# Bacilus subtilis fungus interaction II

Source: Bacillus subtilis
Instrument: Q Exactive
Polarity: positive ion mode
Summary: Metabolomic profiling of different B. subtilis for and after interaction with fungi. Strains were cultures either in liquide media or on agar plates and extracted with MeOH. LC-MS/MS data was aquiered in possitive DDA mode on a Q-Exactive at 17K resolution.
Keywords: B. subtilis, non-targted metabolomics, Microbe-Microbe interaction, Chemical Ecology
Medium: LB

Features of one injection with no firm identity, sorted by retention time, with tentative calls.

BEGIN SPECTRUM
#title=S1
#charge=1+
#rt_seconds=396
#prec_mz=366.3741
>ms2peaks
• 81.0702 — 262 C6H9+,
• 83.0857 — 369 C6H11+,
• 95.0856 — 247 C7H11+,
• 97.1014 — 367 C7H13+,
• 100.0759 — 130 C5H10NO+,
• 109.1013 — 194 C8H13+,
• 111.1169 — 197 C8H15+,
• 114.0916 — 134 C6H12NO+,
• 121.1014 — 191 C9H13+,
• 135.1170 — 216 C10H15+,
• 149.1328 — 192 C11H17+,
• 331.3368 — 256 C24H43+,
• 349.3470 — 343 C24H45O+,
• 366.3738 — 999 precursor
END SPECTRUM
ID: Likely formula C24H47NO ([M+H]+, ion C24H48NO+). Class: Fatty Acyls. (p = 0.93)

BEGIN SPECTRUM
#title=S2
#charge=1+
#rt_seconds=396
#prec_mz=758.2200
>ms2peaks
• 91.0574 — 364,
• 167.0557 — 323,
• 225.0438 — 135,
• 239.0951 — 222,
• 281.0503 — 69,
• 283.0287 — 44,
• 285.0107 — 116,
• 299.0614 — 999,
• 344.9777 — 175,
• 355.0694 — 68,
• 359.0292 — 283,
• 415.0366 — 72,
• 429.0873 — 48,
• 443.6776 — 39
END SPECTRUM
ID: Likely siloxane background ion. (p = 0.95)

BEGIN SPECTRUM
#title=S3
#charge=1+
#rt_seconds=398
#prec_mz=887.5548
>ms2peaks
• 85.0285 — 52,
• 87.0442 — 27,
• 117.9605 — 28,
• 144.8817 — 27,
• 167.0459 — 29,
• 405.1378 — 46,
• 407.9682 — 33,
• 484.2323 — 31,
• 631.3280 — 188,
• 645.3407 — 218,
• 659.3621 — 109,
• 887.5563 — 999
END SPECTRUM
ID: Low-mass fragments fit 87.0442 C4H7O2+, 85.0285 C4H5O2+.

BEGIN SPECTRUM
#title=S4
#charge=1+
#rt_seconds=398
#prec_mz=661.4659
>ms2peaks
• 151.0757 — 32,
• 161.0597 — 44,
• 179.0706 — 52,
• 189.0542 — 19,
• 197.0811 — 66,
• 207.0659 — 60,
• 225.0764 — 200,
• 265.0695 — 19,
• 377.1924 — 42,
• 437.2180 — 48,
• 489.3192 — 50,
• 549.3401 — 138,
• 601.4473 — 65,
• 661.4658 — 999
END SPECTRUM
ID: Formula candidates: C37H66NaO8+ 0.68. The first would be C37H66O8 as [M+Na]+. If C37H66NaO8+: fragment formulas: 601.4473 C37H61O6+, 549.3401 C29H50NaO8+, 489.3192 C27H46NaO6+, 377.1924 C19H30NaO6+, 265.0695 C11H14NaO6+, 225.0764 C11H13O5+, 207.0659 C11H11O4+, 197.0811 C10H13O4+, 189.0542 C11H9O3+, 179.0706 C10H11O3+, 161.0597 C10H9O2+, 151.0757 C9H11O2+.

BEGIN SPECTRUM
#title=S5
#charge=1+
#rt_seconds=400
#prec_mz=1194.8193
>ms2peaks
• 83.0495 — 92 C5H7O+,
• 107.0493 — 194 C7H7O+ hydroxybenzyl,
• 149.0600 — 117 C9H9O2+,
• 163.1120 — 420 C11H15O+,
• 205.1232 — 110 C13H17O2+,
• 219.1748 — 999 C15H23O+,
• 415.1761 — 88 C23H27O7+,
• 563.2285 — 504,
• 619.2921 — 242,
• 675.3531 — 241 C40H51O9+,
• 729.2916 — 212 C41H45O12+,
• 731.4161 — 218 C44H59O9+,
• 785.3578 — 49,
• 787.4778 — 62 C48H67O9+
END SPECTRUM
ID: Likely Antioxidant 1010, CC(C)(C)c1cc(CCC(=O)OCC(COC(=O)CCc2cc(C(C)(C)C)c(O)c(C(C)(C)C)c2)(COC(=O)CCc2cc(C(C)(C)C)c(O)c(C(C)(C)C)c2)COC(=O)CCc2cc(C(C)(C)C)c(O)c(C(C)(C)C)c2)cc(C(C)(C)C)c1O (C73H108O12, [M+NH4]+). (p = 0.85).
Structure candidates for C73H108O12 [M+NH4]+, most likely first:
- Antioxidant 1010, CC(C)(C)c1cc(CCC(=O)OCC(COC(=O)CCc2cc(C(C)(C)C)c(O)c(C(C)(C)C)c2)(COC(=O)CCc2cc(C(C)(C)C)c(O)c(C(C)(C)C)c2)COC(=O)CCc2cc(C(C)(C)C)c(O)c(C(C)(C)C)c2)cc(C(C)(C)C)c1O: 0.85
- something else: 0.15

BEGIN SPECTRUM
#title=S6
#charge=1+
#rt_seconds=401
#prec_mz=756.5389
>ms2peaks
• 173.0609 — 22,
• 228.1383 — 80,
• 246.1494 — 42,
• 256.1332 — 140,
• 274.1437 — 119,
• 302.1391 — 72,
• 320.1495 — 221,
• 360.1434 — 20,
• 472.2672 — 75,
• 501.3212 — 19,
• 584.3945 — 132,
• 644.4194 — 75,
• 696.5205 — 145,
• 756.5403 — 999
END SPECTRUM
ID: Formula candidates: C43H75NNaO8+ 0.15.

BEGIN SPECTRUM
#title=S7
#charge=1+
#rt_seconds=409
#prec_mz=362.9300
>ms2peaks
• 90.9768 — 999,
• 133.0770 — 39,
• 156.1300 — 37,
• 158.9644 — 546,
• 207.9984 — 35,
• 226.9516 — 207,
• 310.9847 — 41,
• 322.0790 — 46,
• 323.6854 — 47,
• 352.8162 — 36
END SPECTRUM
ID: Likely salt cluster ion: C2H9O10SNa6+. (p = 0.97)

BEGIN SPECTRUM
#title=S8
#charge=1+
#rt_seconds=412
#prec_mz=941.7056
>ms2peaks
• 155.9858 — 44,
• 265.1881 — 41,
• 335.2203 — 442 C18H32NaO4+,
• 335.9620 — 43,
• 352.1264 — 43,
• 364.8102 — 42,
• 373.8327 — 40,
• 629.4774 — 193,
• 685.4560 — 130,
• 941.7113 — 999 precursor
END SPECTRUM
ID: Tentative composition C55H98NaO10+.

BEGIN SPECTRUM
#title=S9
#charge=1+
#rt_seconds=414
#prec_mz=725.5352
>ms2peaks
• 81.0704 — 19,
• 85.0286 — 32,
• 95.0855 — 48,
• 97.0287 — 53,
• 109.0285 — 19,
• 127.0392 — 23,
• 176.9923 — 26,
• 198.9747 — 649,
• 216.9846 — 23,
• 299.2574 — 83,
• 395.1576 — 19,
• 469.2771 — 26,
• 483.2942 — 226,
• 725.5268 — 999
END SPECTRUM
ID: Low-mass fragments fit 97.0287 C5H5O2+, 95.0855 C7H11+.

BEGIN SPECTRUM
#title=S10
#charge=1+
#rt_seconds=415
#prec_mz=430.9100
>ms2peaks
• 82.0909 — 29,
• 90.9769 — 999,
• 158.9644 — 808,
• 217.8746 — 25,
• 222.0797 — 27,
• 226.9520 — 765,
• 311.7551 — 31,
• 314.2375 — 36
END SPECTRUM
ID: Likely inorganic or metal-containing ion. (p = 0.80)

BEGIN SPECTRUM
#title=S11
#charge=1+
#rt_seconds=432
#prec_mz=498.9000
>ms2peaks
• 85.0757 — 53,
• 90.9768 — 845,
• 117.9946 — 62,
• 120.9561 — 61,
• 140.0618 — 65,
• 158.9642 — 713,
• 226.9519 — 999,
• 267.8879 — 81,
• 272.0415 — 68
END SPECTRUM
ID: Likely salt cluster ion: C7H3O10F6Na6+. (p = 0.96)

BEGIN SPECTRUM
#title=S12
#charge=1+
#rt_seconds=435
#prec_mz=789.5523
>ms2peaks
• 187.0756 — 52 C12H11O2+,
• 189.0915 — 68 C12H13O2+,
• 207.1014 — 111 C12H15O3+,
• 217.0867 — 54 C13H13O3+,
• 233.0807 — 105 C13H13O4+,
• 235.0971 — 65 C13H15O4+,
• 251.0921 — 56 C13H15O5+,
• 279.0871 — 196 C14H15O6+,
• 297.0970 — 155 C14H17O7+,
• 505.2775 — 50 C26H42NaO8+,
• 617.4024 — 97 C34H58NaO8+,
• 721.4561 — 58,
• 729.5285 — 107 C42H74NaO8+,
• 789.5494 — 999 precursor
END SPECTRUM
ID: Tentative composition C44H78NaO10+. (p = 0.60)

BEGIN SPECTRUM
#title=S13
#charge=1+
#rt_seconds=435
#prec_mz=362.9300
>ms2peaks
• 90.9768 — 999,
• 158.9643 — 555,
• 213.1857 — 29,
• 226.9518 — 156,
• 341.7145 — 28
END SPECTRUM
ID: Likely salt cluster ion: C2H9O10SNa6+. (p = 0.97)

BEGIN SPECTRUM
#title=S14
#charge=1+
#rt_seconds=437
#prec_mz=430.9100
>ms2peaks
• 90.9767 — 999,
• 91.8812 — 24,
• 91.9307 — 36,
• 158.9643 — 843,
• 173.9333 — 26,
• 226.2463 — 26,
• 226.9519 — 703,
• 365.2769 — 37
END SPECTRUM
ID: Likely inorganic or metal-containing ion. (p = 0.80)

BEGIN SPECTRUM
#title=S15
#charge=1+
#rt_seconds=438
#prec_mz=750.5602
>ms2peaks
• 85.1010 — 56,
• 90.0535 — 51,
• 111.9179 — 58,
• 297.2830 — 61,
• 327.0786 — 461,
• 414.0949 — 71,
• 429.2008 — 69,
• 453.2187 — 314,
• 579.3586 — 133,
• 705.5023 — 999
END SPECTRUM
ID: Losses from the precursor: C2H7N to 705.5023. Low-mass fragments fit 85.1010 C6H13+.

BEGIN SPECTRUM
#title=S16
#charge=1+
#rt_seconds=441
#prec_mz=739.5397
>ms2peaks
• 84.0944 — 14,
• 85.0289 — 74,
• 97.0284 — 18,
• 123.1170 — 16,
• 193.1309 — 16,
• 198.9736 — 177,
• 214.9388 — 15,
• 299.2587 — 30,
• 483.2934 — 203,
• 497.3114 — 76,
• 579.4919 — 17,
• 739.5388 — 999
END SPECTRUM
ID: Low-mass fragments fit 123.1170 C9H15+, 97.0284 C5H5O2+, 85.0289 C4H5O2+.

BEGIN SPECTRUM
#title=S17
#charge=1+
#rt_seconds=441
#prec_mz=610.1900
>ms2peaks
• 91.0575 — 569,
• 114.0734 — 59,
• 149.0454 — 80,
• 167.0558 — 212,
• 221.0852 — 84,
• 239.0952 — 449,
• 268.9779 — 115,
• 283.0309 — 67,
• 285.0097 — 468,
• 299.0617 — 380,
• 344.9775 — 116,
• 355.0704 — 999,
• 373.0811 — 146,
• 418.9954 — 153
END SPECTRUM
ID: Likely siloxane background ion. (p = 0.95)

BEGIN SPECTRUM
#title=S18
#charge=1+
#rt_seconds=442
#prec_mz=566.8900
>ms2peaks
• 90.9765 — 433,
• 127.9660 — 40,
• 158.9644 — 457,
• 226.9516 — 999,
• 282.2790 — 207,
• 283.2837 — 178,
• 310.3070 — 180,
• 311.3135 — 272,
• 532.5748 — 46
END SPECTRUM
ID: Likely salt cluster ion: C8O8F12Na5+. (p = 0.82)

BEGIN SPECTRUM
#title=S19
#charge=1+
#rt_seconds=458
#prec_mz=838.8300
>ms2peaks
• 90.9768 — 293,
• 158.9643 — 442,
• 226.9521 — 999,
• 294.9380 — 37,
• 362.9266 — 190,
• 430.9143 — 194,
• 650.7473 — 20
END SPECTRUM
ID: Likely salt cluster ion: C9H8O17F12P2Na7+. This scan alone may not settle the call. (p = 0.74)

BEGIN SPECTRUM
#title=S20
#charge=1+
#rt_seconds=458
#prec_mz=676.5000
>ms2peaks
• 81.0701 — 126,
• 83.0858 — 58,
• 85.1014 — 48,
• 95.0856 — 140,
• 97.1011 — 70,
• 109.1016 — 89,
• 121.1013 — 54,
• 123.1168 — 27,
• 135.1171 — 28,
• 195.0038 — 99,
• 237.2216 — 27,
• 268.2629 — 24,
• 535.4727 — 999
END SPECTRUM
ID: Formula candidates: C36H70NO10+ 0.63. The first would be C36H66O10 as [M+NH4]+. If C36H70NO10+: main product ions: 535.4727 C34H63O4+, 121.1013 C9H13+, 109.1016 C8H13+, 97.1011 C7H13+, 95.0856 C7H11+, 85.1014 C6H13+, 83.0858 C6H11+, 81.0701 C6H9+.

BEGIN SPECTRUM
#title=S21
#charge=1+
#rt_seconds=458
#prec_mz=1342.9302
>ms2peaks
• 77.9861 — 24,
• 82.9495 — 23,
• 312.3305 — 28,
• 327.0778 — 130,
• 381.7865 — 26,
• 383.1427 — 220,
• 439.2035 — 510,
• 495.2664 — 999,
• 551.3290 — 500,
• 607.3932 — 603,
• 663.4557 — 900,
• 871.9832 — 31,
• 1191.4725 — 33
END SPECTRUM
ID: Composition C84H130NO8P2+; not identified further. Another ion of the same compound would help confirm this. Much of the strong signal is not assigned to this ion.

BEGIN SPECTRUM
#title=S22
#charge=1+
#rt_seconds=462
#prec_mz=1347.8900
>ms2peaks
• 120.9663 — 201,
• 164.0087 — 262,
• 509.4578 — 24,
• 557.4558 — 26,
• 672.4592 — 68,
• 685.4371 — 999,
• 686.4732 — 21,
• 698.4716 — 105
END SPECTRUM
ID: Tentative composition C84H126NaO8P2+. Another ion of the same compound would help confirm this. Much of the strong signal is not assigned to this ion.

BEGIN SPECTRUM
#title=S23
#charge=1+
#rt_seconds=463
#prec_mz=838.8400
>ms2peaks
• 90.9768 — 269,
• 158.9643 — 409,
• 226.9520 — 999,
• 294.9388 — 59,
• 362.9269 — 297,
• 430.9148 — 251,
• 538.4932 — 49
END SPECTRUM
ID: Likely salt cluster ion: C12O12F18Na7+. This scan alone may not settle the call. (p = 0.80)

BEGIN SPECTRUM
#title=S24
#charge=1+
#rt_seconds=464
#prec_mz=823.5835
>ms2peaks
• 81.0702 — 169 C6H9+,
• 83.0858 — 48 C6H11+,
• 84.0812 — 120 C5H10N+,
• 85.1015 — 37,
• 95.0856 — 240 C7H11+,
• 97.1014 — 84 C7H13+,
• 109.1015 — 119 C8H13+,
• 111.1173 — 30,
• 123.1171 — 34,
• 283.1050 — 42 C9H20N2O6P+,
• 301.1157 — 210 C9H22N2O7P+,
• 340.3218 — 30,
• 523.4728 — 999 C33H63O4+,
• 823.5843 — 35 precursor
END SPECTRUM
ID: [M+H]+ of C42H83N2O11P; a weak lead is CCCCCCCCCCCCCCC(=O)OCC(COP(=O)(O)OCC(O)COC(=O)C(N)CCCCN)OC(=O)CCCCCCCCCCCCCC or something close to it. Class: Glycerophospholipids. (p = 0.52).
Structure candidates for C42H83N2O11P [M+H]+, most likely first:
- CCCCCCCCCCCCCCC(=O)OCC(COP(=O)(O)OCC(O)COC(=O)C(N)CCCCN)OC(=O)CCCCCCCCCCCCCC: 0.32
- CC(C)CCCCCCCCCCCC(=O)OCC(COP(=O)(O)OCC(O)COC(=O)C(N)CCCCN)OC(=O)CCCCCCCCCCCC(C)C (in silico): 0.06
- something else: 0.62

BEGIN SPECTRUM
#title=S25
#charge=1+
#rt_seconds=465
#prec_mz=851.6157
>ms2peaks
• 81.0701 — 129 C6H9+,
• 83.0858 — 126 C6H11+,
• 84.0812 — 76 C5H10N+,
• 85.1015 — 49 C6H13+,
• 95.0856 — 216 C7H11+,
• 97.1013 — 54 C7H13+,
• 109.1015 — 144 C8H13+,
• 123.1169 — 48 C9H15+,
• 166.0903 — 32,
• 301.1152 — 214,
• 364.1691 — 39,
• 551.5034 — 999 C35H67O4+,
• 551.5883 — 38,
• 604.0492 — 37
END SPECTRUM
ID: [M+H]+ of C44H87N2O11P; a weak lead is CCCCCCCCCCCCCCCCC(=O)OCC(COP(=O)(O)OCC(O)COC(=O)C(N)CCCCN)OC(=O)CCCCCCCCCCCCCC or something close to it. Class: Glycerophospholipids. (p = 0.52).
Structure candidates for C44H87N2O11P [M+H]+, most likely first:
- CCC(C)CCCCCCCCCCCCC(=O)OCC(COP(=O)(O)OCC(O)COC(=O)C(N)CCCCN)OC(=O)CCCCCCCCCCC(C)CC: 0.29
- CCCCCCCCCCCCCCCC(=O)OCC(COP(=O)(O)OCC(O)COC(=O)C(N)CCCCN)OC(=O)CCCCCCCCCCCCCCC: 0.17
- CCCCCCCCCCCCCCCCC(=O)OCC(COP(=O)(O)OCC(O)COC(=O)C(N)CCCCN)OC(=O)CCCCCCCCCCCCCC: 0.13
- something else: 0.41

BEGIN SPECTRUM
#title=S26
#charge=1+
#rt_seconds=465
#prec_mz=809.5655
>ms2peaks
• 79.1104 — 40,
• 81.0702 — 173 C6H9+,
• 83.0858 — 171 C6H11+,
• 84.0808 — 78 C5H10N+,
• 95.0858 — 162 C7H11+,
• 97.1012 — 179 C7H13+,
• 109.1012 — 87 C8H13+,
• 123.1170 — 62 C9H15+,
• 155.9402 — 40,
• 301.1159 — 312 C9H22N2O7P+,
• 509.4565 — 999 C32H61O4+,
• 530.7041 — 51
END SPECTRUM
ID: Likely formula C41H81N2O11P ([M+H]+, ion C41H82N2O11P+). Class: Glycerophospholipids. (p = 0.89).
Structure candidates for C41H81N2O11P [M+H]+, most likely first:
- CCCCCCCCCCCCCCC(=O)OCC(COP(=O)(O)OCC(O)COC(=O)C(N)CCCCN)OC(=O)CCCCCCCCCCCCC: 0.26
- CCCCCCCCCCCCCCC(=O)OC(COC(=O)CCCCCCCCCCCCC)COP(=O)(O)OCC(O)COC(=O)C(N)CCCCN (in silico): 0.13
- something else: 0.61

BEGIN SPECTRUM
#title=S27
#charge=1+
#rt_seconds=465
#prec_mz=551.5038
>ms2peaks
• 81.0702 — 342 C6H9+,
• 83.0859 — 186 C6H11+,
• 85.1014 — 76 C6H13+,
• 95.0857 — 487 C7H11+,
• 97.1012 — 193 C7H13+,
• 109.1013 — 226 C8H13+,
• 111.1172 — 55 C8H15+,
• 123.1170 — 160 C9H15+,
• 137.1329 — 57 C10H17+,
• 215.9559 — 46,
• 268.9211 — 41,
• 271.9833 — 213,
• 370.9905 — 48,
• 551.5036 — 999 precursor
END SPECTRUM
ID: Tentative composition C35H67O4+. Class: Glycerolipids. (p = 0.70)

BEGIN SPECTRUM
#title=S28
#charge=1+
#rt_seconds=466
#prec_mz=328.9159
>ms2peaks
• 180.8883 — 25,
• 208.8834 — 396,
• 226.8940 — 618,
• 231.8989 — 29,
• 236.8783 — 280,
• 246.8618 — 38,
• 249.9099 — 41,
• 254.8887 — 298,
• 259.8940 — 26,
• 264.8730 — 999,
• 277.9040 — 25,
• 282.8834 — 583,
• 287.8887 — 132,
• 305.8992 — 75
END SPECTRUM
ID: Likely inorganic or metal-containing ion. (p = 0.80)

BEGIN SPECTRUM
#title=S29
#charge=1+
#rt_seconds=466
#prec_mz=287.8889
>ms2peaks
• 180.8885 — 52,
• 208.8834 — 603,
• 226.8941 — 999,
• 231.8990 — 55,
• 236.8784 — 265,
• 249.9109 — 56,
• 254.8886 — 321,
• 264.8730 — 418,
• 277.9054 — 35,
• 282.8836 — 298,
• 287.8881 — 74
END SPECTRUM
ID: Likely inorganic or metal-containing ion. (p = 0.80)
